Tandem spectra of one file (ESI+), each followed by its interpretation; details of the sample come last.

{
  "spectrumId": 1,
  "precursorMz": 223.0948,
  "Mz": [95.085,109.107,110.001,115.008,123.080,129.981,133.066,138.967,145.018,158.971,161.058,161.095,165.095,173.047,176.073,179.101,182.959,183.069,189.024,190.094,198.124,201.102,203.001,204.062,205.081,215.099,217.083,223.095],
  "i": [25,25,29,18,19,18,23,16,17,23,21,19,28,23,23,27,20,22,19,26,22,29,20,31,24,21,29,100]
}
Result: Best ion formula, uncertain: C10H16NaO4+. This ion alone may not settle the call. Some main peaks are unassigned, so the spectrum may be mixed. tR 1.8 min.

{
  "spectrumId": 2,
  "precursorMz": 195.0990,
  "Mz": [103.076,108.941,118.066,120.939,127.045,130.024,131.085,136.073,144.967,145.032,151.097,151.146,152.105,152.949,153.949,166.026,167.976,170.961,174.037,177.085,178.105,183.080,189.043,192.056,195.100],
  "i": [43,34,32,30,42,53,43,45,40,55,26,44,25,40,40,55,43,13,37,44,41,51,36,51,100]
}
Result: Best ion formula, uncertain: C9H16NaO3+. This ion alone may not settle the call. Some main peaks are unassigned, so the spectrum may be mixed. tR 1.8 min.

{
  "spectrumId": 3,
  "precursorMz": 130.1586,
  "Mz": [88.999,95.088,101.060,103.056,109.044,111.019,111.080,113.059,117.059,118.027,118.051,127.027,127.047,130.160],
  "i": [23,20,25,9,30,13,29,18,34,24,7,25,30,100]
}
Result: Best ion formula, uncertain: C8H20N+. This scan alone may not settle the call. Some main peaks are unassigned, so the spectrum may be mixed. tR 1.8 min.

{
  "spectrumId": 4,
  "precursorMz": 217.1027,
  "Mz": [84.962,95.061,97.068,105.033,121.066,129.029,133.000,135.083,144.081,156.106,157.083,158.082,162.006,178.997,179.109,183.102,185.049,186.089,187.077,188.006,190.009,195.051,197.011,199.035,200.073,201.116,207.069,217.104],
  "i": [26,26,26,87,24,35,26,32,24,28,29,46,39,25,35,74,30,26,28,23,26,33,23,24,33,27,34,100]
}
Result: Neutral losses: C2H4O2 to 157.083. Fragments with one fitting formula: 95.061 C5H7N2+. No confident formula. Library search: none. tR 1.8 min.

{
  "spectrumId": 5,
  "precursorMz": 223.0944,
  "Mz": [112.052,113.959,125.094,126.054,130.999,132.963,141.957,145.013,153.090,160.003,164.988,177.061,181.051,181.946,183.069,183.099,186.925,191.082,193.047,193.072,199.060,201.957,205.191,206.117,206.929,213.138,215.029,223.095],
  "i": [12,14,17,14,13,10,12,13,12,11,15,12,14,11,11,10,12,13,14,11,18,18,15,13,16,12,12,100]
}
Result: Best ion formula, uncertain: C10H16NaO4+. This ion alone may not settle the call. Some main peaks are unassigned, so the spectrum may be mixed. tR 1.8 min.

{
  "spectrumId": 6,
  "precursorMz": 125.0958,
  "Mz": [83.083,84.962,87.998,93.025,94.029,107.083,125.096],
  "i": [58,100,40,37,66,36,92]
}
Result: Best ion formula, uncertain: C8H13O+. This scan alone may not settle the call. tR 1.8 min.

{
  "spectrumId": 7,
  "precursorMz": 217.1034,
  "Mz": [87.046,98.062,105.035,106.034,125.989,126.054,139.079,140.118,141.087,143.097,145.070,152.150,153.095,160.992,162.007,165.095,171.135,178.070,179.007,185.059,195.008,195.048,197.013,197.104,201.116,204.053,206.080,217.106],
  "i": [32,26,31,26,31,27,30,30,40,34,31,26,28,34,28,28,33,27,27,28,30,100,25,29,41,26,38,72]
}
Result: Fragments with one fitting formula: 87.046 C4H7O2+. No confident formula. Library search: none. tR 1.8 min.

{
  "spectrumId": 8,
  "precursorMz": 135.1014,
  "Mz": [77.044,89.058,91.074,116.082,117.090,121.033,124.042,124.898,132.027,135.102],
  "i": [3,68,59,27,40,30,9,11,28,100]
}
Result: Likely formula C6H14O3 ([M+H]+, ion C6H15O3+). tR 1.9 min.

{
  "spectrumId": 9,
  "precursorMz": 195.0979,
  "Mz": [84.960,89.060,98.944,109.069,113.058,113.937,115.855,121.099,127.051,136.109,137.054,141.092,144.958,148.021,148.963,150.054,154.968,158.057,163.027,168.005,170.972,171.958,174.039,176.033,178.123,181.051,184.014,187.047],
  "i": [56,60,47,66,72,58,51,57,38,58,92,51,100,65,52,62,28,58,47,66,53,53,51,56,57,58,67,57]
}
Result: Fragments with one fitting formula: 89.060 C4H9O2+. Possible markers: 89.060 (polyethylene glycol unit). No confident formula. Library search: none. tR 1.9 min.

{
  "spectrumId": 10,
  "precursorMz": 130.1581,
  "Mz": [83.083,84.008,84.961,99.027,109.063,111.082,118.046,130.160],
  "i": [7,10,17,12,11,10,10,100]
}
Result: Best ion formula, uncertain: C8H20N+. This scan alone may not settle the call. tR 1.9 min.

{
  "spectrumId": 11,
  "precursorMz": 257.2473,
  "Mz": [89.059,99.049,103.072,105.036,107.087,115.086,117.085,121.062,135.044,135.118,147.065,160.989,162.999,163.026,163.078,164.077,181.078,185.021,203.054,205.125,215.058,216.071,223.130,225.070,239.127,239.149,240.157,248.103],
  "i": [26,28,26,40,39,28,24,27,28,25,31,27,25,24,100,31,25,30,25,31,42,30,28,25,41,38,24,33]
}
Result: Best ion formula, uncertain: C16H33O2+. This scan alone may not settle the call. Some main peaks are unassigned, so the spectrum may be mixed. tR 1.9 min.

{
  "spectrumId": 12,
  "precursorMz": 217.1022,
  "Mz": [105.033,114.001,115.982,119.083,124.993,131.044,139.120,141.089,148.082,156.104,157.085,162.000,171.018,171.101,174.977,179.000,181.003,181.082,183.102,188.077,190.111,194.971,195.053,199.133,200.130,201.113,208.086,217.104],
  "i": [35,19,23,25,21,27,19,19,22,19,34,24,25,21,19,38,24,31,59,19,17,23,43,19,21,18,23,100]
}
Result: Neutral losses: 2 H2O to 181.082. No confident formula. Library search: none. tR 1.9 min.

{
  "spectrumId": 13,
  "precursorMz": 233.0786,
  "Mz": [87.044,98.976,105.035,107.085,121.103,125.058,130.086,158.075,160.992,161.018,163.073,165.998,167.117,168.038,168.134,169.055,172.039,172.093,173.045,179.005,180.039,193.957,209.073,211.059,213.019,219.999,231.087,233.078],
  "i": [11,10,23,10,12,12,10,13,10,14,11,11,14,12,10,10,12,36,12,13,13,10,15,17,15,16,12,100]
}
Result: Best ion formula, uncertain: C11H14NaO4+. This ion alone may not settle the call. Some main peaks are unassigned, so the spectrum may be mixed. tR 1.9 min.

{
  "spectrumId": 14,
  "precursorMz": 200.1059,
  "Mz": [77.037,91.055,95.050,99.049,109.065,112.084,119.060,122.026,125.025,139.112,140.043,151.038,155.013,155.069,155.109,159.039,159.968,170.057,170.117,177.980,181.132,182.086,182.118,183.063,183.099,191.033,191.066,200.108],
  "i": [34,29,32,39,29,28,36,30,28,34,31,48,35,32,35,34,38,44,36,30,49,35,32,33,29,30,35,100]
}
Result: Best ion formula, uncertain: C13H14NO+. This scan alone may not settle the call. Some main peaks are unassigned, so the spectrum may be mixed. tR 1.9 min.

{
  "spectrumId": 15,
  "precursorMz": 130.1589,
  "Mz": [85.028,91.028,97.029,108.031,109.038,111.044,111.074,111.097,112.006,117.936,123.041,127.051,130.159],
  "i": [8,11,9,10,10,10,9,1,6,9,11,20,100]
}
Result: Best ion formula, uncertain: C8H20N+. This scan alone may not settle the call. tR 2.0 min.

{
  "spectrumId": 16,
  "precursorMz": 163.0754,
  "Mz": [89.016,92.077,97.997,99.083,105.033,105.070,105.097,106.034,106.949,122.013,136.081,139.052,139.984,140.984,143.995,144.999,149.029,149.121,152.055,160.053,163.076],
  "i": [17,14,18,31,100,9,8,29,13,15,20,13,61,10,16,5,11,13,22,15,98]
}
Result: Best ion formula, uncertain: C10H11O2+. This scan alone may not settle the call. Some main peaks are unassigned, so the spectrum may be mixed. tR 2.0 min.

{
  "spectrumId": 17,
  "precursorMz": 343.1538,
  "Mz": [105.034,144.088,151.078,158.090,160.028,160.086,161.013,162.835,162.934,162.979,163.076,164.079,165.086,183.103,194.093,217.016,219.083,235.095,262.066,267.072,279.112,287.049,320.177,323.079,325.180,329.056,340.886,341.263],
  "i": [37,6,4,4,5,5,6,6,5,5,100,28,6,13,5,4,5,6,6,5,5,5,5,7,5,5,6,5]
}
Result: Tentatively Di(propylene glycol) dibenzoate, CC(COCC(C)OC(=O)c1ccccc1)OC(=O)c1ccccc1 (C20H22O5, [M+H]+). Likely class: Benzene and substituted derivatives. Estimated probability 0.54. tR 2.0 min.
Annotated peaks: 235.095 C13H15O4+ loss of C7H8O; 183.103 C10H15O3+ loss of C10H8O2; 163.076 C10H11O2+ loss of C10H12O3; 105.034 C7H5O+
Structure candidates for C20H22O5 [M+H]+, most likely first: Di(propylene glycol) dibenzoate, CC(COCC(C)OC(=O)c1ccccc1)OC(=O)c1ccccc1 (0.54); 2-(2-benzoyloxypropoxy)propyl benzoate, CC(COC(=O)c1ccccc1)OCC(C)OC(=O)c1ccccc1 (0.08); 3-(3-benzoyloxypropoxy)propyl benzoate, O=C(OCCCOCCCOC(=O)c1ccccc1)c1ccccc1 (0.06); other (0.32)

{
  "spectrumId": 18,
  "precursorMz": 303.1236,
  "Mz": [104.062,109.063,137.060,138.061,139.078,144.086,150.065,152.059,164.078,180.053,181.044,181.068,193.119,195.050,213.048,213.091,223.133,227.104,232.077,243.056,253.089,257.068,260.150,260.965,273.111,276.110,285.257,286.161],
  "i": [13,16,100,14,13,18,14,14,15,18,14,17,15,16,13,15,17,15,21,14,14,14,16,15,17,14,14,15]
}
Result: Best ion formula, uncertain: C17H19O5+. This scan alone may not settle the call. Some main peaks are unassigned, so the spectrum may be mixed. tR 2.0 min.

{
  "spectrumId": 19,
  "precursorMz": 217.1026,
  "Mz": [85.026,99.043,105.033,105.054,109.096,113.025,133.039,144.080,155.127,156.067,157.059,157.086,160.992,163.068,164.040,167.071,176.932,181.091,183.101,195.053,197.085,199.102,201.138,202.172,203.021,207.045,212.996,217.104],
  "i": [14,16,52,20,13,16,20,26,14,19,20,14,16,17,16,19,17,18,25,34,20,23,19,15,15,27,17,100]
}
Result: Fragments with one fitting formula: 105.054 C4H9O3+. No confident formula. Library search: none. tR 2.0 min.

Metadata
Organism or sample type: Homo sapiens
Acquired on: maXis (Bruker Daltonics maXis series)
Preparation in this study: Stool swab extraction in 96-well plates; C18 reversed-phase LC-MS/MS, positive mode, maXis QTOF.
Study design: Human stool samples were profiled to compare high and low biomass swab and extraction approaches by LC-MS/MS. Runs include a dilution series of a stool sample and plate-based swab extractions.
Material: human stool
Dataset: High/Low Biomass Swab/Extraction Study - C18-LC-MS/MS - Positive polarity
